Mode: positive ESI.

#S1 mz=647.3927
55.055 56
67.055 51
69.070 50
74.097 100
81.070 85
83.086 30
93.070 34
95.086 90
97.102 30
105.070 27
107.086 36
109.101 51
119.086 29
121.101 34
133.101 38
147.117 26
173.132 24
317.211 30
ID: By mass alone: 119.086 C9H11+, 109.101 C8H13+, 107.086 C8H11+, 105.070 C8H9+, 97.102 C7H13+, 95.086 C7H11+, 93.070 C7H9+, 83.086 C6H11+, 81.070 C6H9+. Formula: undetermined. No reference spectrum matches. Eluted at 598 s.

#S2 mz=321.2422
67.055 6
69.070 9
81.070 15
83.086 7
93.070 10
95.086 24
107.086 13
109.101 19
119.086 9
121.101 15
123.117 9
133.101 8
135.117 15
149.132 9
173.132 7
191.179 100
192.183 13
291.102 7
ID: Ion C20H33O3+, likely [M+H]+ of C20H32O3; structure open. Eluted at 598 s.
Fragment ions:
  67.055 C5H7+
  69.070 C5H9+
  81.070 C6H9+
  83.086 C6H11+
  93.070 C7H9+
  95.086 C7H11+
  107.086 C8H11+
  109.101 C8H13+
  119.086 C9H11+
  123.117 C9H15+
  149.132 C11H17+
  191.179 C14H23+

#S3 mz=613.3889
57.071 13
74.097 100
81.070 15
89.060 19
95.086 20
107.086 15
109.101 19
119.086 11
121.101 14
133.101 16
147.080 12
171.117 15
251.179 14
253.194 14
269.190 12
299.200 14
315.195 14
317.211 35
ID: By mass alone: 119.086 C9H11+, 109.101 C8H13+, 107.086 C8H11+, 95.086 C7H11+, 89.060 C4H9O2+, 74.097 C4H12N+. Formula: undetermined. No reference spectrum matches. Eluted at 601 s.

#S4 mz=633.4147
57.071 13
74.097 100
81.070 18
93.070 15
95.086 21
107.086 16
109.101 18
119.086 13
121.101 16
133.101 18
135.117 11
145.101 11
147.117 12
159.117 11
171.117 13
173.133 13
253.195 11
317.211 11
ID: Best ion formula, uncertain: C40H57O6+. Eluted at 603 s.
Fragment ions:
  57.071 C4H9+
  81.070 C6H9+
  93.070 C7H9+
  95.086 C7H11+
  107.086 C8H11+
  109.101 C8H13+
  119.086 C9H11+
  253.195 C19H25+
  317.211 C20H29O3+
Candidates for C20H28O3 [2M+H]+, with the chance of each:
  CC(C)(O)c1ccc2c(c1)CCC1C(C)(C(=O)O)CCCC21C 0.30
  CC(C)c1ccc2c(c1)C(O)CC1C(C)(C(=O)O)CCCC21C 0.06
  other 0.64

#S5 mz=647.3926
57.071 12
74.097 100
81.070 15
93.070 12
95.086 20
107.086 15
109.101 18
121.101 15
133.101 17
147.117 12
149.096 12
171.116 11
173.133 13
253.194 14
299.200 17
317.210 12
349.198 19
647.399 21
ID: By mass alone: 109.101 C8H13+, 107.086 C8H11+, 95.086 C7H11+, 93.070 C7H9+. Formula: undetermined. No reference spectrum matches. Eluted at 607 s.

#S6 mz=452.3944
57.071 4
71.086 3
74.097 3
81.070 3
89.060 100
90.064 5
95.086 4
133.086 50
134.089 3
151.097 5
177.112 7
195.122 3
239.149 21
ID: Likely CCCCCCCCCCCCCCOCCOCCOCCOCCOCCO or a close isomer (C24H50O6, [M+NH4]+). Class: Organooxygen compounds. Eluted at 608 s.
Fragment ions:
  151.097 C6H15O4+
  239.149 C10H23O6+
Candidates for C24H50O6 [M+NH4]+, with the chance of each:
  CCCCCCCCCCCCCCOCCOCCOCCOCCOCCO 0.73
  other 0.27

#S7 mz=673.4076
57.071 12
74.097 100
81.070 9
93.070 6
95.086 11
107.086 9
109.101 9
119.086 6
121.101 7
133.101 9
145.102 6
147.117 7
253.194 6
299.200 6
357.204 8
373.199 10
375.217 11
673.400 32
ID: Best ion formula, uncertain: C40H58NaO7+. Another ion of the same compound would help confirm this. Some main peaks are unassigned, so the spectrum may be mixed. Eluted at 608 s.

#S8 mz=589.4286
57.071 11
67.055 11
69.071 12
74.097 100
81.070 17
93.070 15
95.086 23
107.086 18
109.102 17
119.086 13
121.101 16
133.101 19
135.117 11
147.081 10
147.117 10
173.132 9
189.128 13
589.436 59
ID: By mass alone: 119.086 C9H11+, 109.102 C8H13+, 107.086 C8H11+, 95.086 C7H11+, 93.070 C7H9+, 81.070 C6H9+. Formula: undetermined. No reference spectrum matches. Eluted at 609 s.

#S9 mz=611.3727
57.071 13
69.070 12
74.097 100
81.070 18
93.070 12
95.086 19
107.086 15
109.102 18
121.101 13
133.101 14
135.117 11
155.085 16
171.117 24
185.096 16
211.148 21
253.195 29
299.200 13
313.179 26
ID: By mass alone: 155.085 C12H11+, 109.102 C8H13+, 107.086 C8H11+, 95.086 C7H11+, 93.070 C7H9+, 69.070 C5H9+. Formula: undetermined. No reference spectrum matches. Eluted at 609 s.

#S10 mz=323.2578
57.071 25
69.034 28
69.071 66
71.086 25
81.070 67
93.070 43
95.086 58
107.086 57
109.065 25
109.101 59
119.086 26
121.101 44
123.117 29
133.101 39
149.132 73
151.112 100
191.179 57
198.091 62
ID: Ion C20H35O3+, likely [M+H]+ of C20H34O3; structure open. Eluted at 609 s.
Fragment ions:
  57.071 C4H9+
  69.034 C4H5O+
  69.071 C5H9+
  71.086 C5H11+
  81.070 C6H9+
  93.070 C7H9+
  95.086 C7H11+
  107.086 C8H11+
  109.065 C7H9O+
  109.101 C8H13+
  119.086 C9H11+
  123.117 C9H15+
  149.132 C11H17+
  151.112 C10H15O+
  191.179 C14H23+

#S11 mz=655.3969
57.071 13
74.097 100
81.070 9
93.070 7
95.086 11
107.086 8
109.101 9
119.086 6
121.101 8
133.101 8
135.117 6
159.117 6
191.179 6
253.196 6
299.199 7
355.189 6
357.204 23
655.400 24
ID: Composition C40H56NaO6+; not identified further. A better scan would help confirm this. Some main peaks are unassigned, so the spectrum may be mixed. Eluted at 610 s.

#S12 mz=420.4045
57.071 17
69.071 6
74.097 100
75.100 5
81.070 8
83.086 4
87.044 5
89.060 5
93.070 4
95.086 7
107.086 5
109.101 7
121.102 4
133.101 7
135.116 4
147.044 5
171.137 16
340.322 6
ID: By mass alone: 109.101 C8H13+, 107.086 C8H11+, 95.086 C7H11+, 89.060 C4H9O2+, 87.044 C4H7O2+, 81.070 C6H9+. Formula: undetermined. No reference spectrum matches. Eluted at 611 s.

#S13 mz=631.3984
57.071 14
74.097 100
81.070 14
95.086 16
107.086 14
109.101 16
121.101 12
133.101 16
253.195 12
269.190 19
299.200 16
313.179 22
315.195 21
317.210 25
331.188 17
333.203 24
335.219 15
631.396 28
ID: Best ion formula, uncertain: C40H55O6+. Another ion of the same compound would help confirm this. Eluted at 613 s.

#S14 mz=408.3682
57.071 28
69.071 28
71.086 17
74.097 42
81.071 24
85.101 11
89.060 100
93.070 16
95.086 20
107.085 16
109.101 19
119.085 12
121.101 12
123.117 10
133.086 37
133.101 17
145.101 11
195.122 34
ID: Composition C22H50NO5+; not identified further. A better scan would help confirm this. Eluted at 616 s.
Fragment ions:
  57.071 C4H9+
  69.071 C5H9+
  71.086 C5H11+
  81.071 C6H9+
  85.101 C6H13+
  93.070 C7H9+
  95.086 C7H11+
  107.085 C8H11+
  109.101 C8H13+
  119.085 C9H11+
  123.117 C9H15+
  195.122 C8H19O5+

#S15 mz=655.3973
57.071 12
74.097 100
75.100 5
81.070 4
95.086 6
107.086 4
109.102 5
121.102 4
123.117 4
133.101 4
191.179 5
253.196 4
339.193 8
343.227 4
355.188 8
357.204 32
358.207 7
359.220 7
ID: Best ion formula, uncertain: C40H56NaO6+. Another ion of the same compound would help confirm this. Some main peaks are unassigned, so the spectrum may be mixed. Eluted at 621 s.

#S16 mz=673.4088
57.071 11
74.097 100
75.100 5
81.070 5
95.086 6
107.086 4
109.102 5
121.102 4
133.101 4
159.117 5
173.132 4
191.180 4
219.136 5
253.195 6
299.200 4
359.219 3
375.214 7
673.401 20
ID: By mass alone: 109.102 C8H13+, 95.086 C7H11+. Formula: undetermined. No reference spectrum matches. Eluted at 621 s.

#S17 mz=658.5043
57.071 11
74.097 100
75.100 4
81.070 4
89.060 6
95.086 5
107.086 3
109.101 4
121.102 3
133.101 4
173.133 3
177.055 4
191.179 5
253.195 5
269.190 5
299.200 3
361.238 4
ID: By mass alone: 95.086 C7H11+, 89.060 C4H9O2+. Formula: undetermined. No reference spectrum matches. Eluted at 622 s.

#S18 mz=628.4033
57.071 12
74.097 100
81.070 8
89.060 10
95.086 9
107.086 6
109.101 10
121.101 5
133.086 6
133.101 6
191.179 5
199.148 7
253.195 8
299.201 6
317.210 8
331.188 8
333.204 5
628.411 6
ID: Best ion formula, uncertain: C33H58NO10+. This spectrum alone may not be enough to confirm it. Eluted at 623 s.
Fragment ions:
  57.071 C4H9+
  81.070 C6H9+
  89.060 C4H9O2+
  95.086 C7H11+
  107.086 C8H11+
  109.101 C8H13+
  191.179 C14H23+
  199.148 C15H19+
  253.195 C19H25+
  299.201 C20H27O2+
  628.411 C33H58NO10+ (precursor)

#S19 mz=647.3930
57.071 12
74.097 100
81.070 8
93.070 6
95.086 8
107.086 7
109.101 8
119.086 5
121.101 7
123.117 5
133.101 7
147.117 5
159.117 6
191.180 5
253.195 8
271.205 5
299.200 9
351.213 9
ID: By mass alone: 119.086 C9H11+, 109.101 C8H13+, 107.086 C8H11+, 95.086 C7H11+, 93.070 C7H9+, 81.070 C6H9+. Formula: undetermined. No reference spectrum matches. Eluted at 623 s.

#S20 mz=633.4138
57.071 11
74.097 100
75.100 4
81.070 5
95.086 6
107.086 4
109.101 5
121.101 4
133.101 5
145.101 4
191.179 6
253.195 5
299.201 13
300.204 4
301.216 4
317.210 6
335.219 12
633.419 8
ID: Best ion formula, uncertain: C40H57O6+. Some main peaks are unassigned, so the spectrum may be mixed. Eluted at 624 s.

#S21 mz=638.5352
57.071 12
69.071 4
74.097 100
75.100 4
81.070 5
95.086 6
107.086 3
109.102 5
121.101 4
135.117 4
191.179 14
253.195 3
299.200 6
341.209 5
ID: Best ion formula, uncertain: C38H72NO6+. Eluted at 627 s.
Fragment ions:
  57.071 C4H9+
  81.070 C6H9+
  95.086 C7H11+
  109.102 C8H13+
  191.179 C14H23+
  299.200 C20H27O2+

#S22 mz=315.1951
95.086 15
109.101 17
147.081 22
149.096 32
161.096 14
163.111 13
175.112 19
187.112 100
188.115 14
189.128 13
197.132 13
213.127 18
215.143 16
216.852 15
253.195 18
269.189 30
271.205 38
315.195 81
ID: Likely CC(C)c1ccc2c(c1)C(=O)CC1C(C)(C(=O)O)CCCC21C or a close isomer (C20H26O3, [M+H]+). Class: Prenol lipids. Eluted at 633 s.
Fragment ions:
  95.086 C7H11+
  109.101 C8H13+
  161.096 C11H13O+
  163.111 C11H15O+
  175.112 C12H15O+
  187.112 C13H15O+
  189.128 C13H17O+
  197.132 C15H17+
  213.127 C15H17O+
  215.143 C15H19O+
  253.195 C19H25+ (CH2O3 lost)
  269.189 C19H25O+ (CH2O2 lost)
  271.205 C19H27O+ (CO2 lost)
  315.195 C20H27O3+ (precursor)
Candidates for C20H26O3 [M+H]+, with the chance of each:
  CC(C)c1ccc2c(c1)C(=O)CC1C(C)(C(=O)O)CCCC21C 0.26
  12-Oxograndiflorenic acid, C=C1CC23CCC4C(C)(C(=O)O)CCCC4(C)C2=CC(=O)C1C3 0.04
  CC(C)c1ccc2c(c1)C(=O)CC1C(C)(OC=O)CCCC21C 0.04
  CC(C)c1ccc2c(c1)C(=O)CC1(C)C(C(=O)O)CCCC21C 0.03
  other 0.63

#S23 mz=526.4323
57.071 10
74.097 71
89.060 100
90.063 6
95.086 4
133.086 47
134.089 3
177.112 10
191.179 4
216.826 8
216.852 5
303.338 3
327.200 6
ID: Best ion formula, uncertain: C27H60NO8+. Class: Organooxygen compounds. Eluted at 642 s.
Fragment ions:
  57.071 C4H9+

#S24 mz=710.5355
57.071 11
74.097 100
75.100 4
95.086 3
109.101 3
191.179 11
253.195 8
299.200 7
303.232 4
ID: Best ion formula, uncertain: C44H72NO6+. Eluted at 644 s.
Fragment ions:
  57.071 C4H9+
  191.179 C14H23+
  253.195 C19H25+
  299.200 C20H27O2+

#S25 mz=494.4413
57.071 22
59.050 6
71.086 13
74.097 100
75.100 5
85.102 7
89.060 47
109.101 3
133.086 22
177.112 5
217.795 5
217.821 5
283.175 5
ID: Best ion formula, uncertain: C27H60NO6+. Eluted at 644 s.
Fragment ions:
  57.071 C4H9+
  59.050 C3H7O+
  71.086 C5H11+
  85.102 C6H13+

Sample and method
Source given for the study: environmental samples
Mass spectrometer: Q Exactive HF
Preparation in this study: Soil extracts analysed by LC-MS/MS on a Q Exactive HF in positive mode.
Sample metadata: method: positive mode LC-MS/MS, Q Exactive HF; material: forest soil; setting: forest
Project: Tuebingen Forest Soil Meta-Metabolome
